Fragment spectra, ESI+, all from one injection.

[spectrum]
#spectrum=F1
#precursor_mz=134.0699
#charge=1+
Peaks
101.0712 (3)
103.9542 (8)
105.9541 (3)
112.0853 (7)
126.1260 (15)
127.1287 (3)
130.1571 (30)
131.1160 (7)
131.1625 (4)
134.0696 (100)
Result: No formula scored well. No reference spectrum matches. Retention time: 0.9 min. Collision energy 8.

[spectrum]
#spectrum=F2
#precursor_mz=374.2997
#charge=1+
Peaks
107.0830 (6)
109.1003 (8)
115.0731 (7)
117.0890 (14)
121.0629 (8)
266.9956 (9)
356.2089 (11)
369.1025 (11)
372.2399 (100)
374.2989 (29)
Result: Small ions: 109.1003 C8H13+. No formula scored well. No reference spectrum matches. Retention time: 1.1 min. Collision energy 27.

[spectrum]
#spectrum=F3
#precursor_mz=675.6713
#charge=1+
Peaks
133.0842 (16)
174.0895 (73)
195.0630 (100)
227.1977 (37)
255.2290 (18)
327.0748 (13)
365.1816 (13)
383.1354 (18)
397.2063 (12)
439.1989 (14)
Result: Ion formula probably C44H87N2O2+. This ion alone may not settle the call. Some main peaks are unassigned, so the spectrum may be mixed. Retention time: 1.1 min. Collision energy 52.

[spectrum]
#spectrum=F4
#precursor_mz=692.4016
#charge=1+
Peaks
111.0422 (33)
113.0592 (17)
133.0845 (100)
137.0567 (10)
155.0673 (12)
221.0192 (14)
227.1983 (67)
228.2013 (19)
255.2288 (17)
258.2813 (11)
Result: Small ions: 113.0592 C6H9O2+. No formula scored well. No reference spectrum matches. Retention time: 1.2 min. Collision energy 53.

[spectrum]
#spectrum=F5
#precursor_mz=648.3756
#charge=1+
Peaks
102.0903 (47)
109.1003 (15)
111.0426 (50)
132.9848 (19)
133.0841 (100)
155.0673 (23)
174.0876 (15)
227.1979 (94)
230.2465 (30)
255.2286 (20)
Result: Small ions: 109.1003 C8H13+. No formula scored well. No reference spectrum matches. Retention time: 1.2 min. Collision energy 49.

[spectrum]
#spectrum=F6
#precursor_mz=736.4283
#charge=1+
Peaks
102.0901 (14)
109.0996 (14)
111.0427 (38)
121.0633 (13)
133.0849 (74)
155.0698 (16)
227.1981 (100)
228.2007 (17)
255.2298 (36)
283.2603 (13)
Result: Small ions: 155.0698 C8H11O3+, 109.0996 C8H13+. No formula scored well. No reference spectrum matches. Retention time: 1.2 min. Collision energy 56.

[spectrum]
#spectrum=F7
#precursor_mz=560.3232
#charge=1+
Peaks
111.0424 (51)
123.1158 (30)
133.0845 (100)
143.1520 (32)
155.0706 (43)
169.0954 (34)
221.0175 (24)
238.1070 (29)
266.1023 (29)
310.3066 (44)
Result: Small ions: 123.1158 C9H15+. No formula scored well. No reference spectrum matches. Retention time: 1.2 min. Collision energy 42.

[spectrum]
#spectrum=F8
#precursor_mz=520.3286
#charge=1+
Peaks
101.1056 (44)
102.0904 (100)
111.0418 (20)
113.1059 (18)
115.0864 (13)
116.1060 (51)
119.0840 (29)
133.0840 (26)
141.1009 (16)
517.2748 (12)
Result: Ion formula probably C22H50NO12+. This spectrum alone may not be enough to confirm it. Confidence 0.61. Retention time: 1.2 min. Collision energy 39.
Fragment ions: 119.0840 C9H11+; 133.0840 C6H13O3+

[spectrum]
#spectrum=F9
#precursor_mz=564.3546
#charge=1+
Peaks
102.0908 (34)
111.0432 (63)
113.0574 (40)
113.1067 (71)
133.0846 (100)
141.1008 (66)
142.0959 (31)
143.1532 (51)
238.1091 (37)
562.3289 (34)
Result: Small ions: 143.1532 C8H19N2+, 142.0959 C6H12N3O+, 113.1067 C6H13N2+, 102.0908 C5H12NO+. No formula scored well. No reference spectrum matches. Retention time: 1.2 min. Collision energy 43.

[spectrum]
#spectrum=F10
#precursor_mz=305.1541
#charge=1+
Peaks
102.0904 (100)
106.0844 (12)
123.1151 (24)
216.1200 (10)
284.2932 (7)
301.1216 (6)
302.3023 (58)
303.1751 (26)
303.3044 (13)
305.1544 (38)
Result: Small ions: 123.1151 C9H15+, 106.0844 C4H12NO2+. No formula scored well. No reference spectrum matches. Retention time: 1.3 min. Collision energy 22.

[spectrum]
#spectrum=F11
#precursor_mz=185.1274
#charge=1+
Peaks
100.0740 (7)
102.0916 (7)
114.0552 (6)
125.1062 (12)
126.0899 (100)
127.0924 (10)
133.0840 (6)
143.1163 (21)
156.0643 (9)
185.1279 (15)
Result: Ion C9H17N2O2+, likely [M+H]+ of C9H16N2O2; structure open. This scan alone may not settle the call. Confidence 0.73. Retention time: 1.3 min. Collision energy 12.
Fragment ions: 100.0740 C5H10NO+ (C4H7NO lost); 125.1062 C7H13N2+ (C2H4O2 lost); 126.0899 C7H12NO+ (C2H5NO lost); 143.1163 C7H15N2O+ (C2H2O lost); 185.1279 C9H17N2O2+ precursor
Chance of each structure for C9H16N2O2 [M+H]+: N-[3-(2-oxopyrrolidin-1-yl)propyl]acetamide, CC(=O)NCCCN1CCCC1=O (35%); not listed (65%)

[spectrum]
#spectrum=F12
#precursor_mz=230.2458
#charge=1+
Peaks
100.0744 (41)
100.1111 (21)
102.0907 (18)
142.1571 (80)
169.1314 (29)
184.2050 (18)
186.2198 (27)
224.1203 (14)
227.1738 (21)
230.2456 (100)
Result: Ion formula probably C14H32NO+. Retention time: 1.5 min. Collision energy 16.

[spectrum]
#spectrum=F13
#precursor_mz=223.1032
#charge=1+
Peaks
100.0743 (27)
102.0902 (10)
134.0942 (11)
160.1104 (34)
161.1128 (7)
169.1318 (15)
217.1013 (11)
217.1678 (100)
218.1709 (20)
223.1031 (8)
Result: No formula scored well. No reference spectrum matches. Retention time: 1.7 min. Collision energy 15.

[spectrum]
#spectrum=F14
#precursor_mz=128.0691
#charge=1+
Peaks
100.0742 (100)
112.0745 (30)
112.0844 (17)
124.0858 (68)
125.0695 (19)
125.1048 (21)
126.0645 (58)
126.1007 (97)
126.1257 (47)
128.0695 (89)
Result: Ion formula probably C6H10NO2+. This spectrum alone may not be enough to confirm it. Some main peaks are unassigned, so the spectrum may be mixed. Retention time: 3.7 min. Collision energy 8.

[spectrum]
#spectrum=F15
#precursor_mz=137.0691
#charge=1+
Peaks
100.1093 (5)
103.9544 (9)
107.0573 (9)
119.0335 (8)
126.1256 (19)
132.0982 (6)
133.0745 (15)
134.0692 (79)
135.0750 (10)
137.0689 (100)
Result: No formula scored well. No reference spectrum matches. Retention time: 3.9 min. Collision energy 8.5.

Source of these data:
Species: Homo sapiens
Acquired on: Agilent 6550 QTOF
Clinical group: unexplained infertility
Method: HILIC positive mode
Material: follicular fluid
This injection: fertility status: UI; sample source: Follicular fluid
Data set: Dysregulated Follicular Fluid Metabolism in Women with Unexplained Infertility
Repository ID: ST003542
